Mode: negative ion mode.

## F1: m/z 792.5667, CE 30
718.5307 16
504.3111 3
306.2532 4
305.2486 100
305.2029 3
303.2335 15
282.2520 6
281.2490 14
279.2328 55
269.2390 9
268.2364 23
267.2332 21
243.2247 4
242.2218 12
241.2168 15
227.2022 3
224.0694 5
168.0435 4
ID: The ion is C42H81NO10P-. Class: Glycerophospholipids. What was isolated is the M+2 isotope of that ion. The spectrum may be mixed. tR 639 s.

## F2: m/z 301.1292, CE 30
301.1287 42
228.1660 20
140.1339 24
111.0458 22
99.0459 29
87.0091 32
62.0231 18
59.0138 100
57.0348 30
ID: Best ion formula, uncertain: C14H21O7-. The spectrum may be mixed. tR 645 s.
Peak formulas, by exact mass: 57.0348 C3H5O-; 59.0138 C2H3O2-; 87.0091 C3H3O3-; 99.0459 C5H7O2-; 111.0458 C6H7O2-; 301.1287 precursor

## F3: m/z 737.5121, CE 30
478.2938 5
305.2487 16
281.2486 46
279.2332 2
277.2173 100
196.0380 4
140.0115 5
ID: Ion C42H74O8P-, likely [M-H]- of C42H75O8P; structure open. Class: Glycerophospholipids. tR 647 s.
Peak formulas, by exact mass: 277.2173 C18H29O2-; 281.2486 C18H33O2-; 305.2487 C20H33O2-
Structure candidates for C42H75O8P [M-H]-, most likely first: CCC=CCC=CCC=CCCCCCCCC(=O)OC(COC(=O)CCCCCCCC=CCCCCCCCCC)COP(=O)(O)OCC (10%); CCC=CCC=CCC=CCCCCCCCC(=O)OC(COC(=O)CCCCCCCCCC=CCCCCCCCC)COP(=O)(O)OC (6%); CCC=CCC=CCC=CCCCCCCCCCC(=O)OC(COC(=O)CCCCCCCC=CCCCCCCCC)COP(=O)(O)OC (4%); none of these (80%)

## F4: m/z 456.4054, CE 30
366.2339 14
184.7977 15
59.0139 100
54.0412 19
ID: Best ion formula, uncertain: C27H54NO4-. tR 650 s.
Peak formulas, by exact mass: 59.0139 C2H3O2-

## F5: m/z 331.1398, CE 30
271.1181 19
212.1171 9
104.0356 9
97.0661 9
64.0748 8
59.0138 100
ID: Best ion formula, uncertain: C15H23O8-. tR 653 s.
Peak formulas, by exact mass: 59.0138 C2H3O2-; 97.0661 C6H9O-; 271.1181 C13H19O6- (loss of C2H4O2)

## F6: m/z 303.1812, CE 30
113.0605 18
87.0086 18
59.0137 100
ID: Best ion formula, uncertain: C15H27O6-. The spectrum may be mixed. tR 658 s.
Peak formulas, by exact mass: 59.0137 C2H3O2-; 87.0086 C3H3O3-; 113.0605 C6H9O2-

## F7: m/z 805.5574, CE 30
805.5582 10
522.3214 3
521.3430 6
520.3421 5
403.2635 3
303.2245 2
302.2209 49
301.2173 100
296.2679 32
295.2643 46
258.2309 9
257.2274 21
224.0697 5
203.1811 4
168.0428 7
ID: Best ion formula, uncertain: C46H79NO8P-. tR 664 s.

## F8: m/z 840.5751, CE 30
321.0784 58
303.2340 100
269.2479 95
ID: Best ion formula, uncertain: C46H83NO10P-. tR 666 s.
Peak formulas, by exact mass: 269.2479 C17H33O2-; 303.2340 C20H31O2-

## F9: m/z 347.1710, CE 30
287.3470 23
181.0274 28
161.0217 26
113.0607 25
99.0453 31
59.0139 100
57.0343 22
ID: Best ion formula, uncertain: C16H27O8-. The spectrum may be mixed. tR 681 s.
Peak formulas, by exact mass: 57.0343 C3H5O-; 59.0139 C2H3O2-; 99.0453 C5H7O2-; 113.0607 C6H9O2-

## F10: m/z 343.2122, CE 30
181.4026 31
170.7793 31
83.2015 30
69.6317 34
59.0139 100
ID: The ion is C18H31O6-. This scan alone may not settle the call. The spectrum may be mixed. tR 681 s.

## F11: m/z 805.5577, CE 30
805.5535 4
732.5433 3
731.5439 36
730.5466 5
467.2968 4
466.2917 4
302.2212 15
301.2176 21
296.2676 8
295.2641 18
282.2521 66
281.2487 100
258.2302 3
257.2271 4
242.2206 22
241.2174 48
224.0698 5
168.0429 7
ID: A weak lead: PC 38:6, C46H80NO8P, [M-H]-. What was isolated is the M+1 isotope of that ion. The spectrum may be mixed. tR 686 s.

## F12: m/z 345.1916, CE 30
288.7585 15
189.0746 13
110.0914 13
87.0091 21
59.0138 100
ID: Best ion formula, uncertain: C17H29O7-. The spectrum may be mixed. tR 690 s.
Peak formulas, by exact mass: 59.0138 C2H3O2-; 87.0091 C3H3O3-

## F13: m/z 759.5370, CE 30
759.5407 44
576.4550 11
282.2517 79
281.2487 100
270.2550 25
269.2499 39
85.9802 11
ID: Best ion formula, uncertain: C41H77NO9P-. What was isolated is the M+1 isotope of that ion. tR 693 s.

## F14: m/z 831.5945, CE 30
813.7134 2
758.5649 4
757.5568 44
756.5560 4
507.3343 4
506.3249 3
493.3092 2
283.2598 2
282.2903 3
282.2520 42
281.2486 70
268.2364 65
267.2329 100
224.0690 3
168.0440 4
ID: Ion C45H85NO10P-, likely [M+CH3COO]- of C43H82NO8P; structure open. What was isolated is the M+1 isotope of that ion. tR 695 s.

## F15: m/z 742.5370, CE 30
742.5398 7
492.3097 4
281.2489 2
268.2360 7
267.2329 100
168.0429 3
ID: Ion C41H77NO8P-, likely [M-H]- of C41H78NO8P; structure open. Class: Glycerophospholipids. tR 696 s.
Peak formulas, by exact mass: 267.2329 C17H31O2-; 742.5398 precursor

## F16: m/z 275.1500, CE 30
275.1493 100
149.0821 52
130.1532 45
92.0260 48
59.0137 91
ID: Best ion formula, uncertain: C13H23O6-. The spectrum may be mixed. tR 697 s.
Peak formulas, by exact mass: 59.0137 C2H3O2-; 92.0260 C6H4O-•; 149.0821 C6H13O4-; 275.1493 precursor

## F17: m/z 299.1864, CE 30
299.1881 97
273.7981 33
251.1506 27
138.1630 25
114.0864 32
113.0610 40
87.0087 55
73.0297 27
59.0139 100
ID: Best ion formula, uncertain: C16H27O5-. The spectrum may be mixed. tR 700 s.
Peak formulas, by exact mass: 59.0139 C2H3O2-; 73.0297 C3H5O2-; 87.0087 C3H3O3-; 113.0610 C6H9O2-; 299.1881 precursor

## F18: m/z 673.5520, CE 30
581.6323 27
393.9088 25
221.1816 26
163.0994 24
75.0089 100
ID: No formula scored well. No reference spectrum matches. tR 704 s.

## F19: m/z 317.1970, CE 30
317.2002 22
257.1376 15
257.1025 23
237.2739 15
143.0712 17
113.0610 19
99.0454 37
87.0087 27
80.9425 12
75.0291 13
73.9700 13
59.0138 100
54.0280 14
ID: Best ion formula, uncertain: C16H29O6-. The spectrum may be mixed. tR 705 s.
Peak formulas, by exact mass: 59.0138 C2H3O2-; 87.0087 C3H3O3-; 99.0454 C5H7O2-; 113.0610 C6H9O2-; 143.0712 C7H11O3-; 317.2002 precursor

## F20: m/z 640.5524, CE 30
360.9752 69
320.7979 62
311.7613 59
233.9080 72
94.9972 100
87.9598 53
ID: Reads as inorganic or metal-containing ion. tR 705 s.

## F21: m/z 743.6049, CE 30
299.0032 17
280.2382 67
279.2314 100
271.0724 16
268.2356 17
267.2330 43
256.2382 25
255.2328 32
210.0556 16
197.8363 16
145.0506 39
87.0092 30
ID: No formula scored well. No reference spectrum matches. The spectrum may be mixed. tR 707 s.

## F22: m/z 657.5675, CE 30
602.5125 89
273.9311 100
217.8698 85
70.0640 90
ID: Reads as inorganic or metal-containing ion. tR 709 s.

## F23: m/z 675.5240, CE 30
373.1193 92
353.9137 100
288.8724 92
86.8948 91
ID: Reads as inorganic or metal-containing ion. The spectrum may be mixed. tR 709 s.

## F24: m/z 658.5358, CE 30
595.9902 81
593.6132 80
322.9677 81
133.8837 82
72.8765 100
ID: Reads as inorganic or metal-containing ion. The spectrum may be mixed. tR 711 s.

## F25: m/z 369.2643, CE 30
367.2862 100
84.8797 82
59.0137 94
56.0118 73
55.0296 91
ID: The ion is C21H37O5-. This scan alone may not settle the call. The spectrum may be mixed. tR 714 s.

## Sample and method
Sample origin: Caenorhabditis elegans
Mass spectrometer: Thermo Orbitrap ID-X Tribrid
Preparation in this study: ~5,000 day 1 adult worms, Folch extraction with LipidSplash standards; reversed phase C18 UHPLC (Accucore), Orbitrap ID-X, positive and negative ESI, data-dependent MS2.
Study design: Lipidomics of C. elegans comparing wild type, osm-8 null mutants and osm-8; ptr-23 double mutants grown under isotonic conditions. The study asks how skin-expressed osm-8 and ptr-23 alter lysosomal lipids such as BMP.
Method: negative mode lipidomics, C18
Genotype: wild type
Time: day 1 adult
Material: whole worms (day 1 adults)
Medium: NGM plates with OP50, 51 mM NaCl
Title: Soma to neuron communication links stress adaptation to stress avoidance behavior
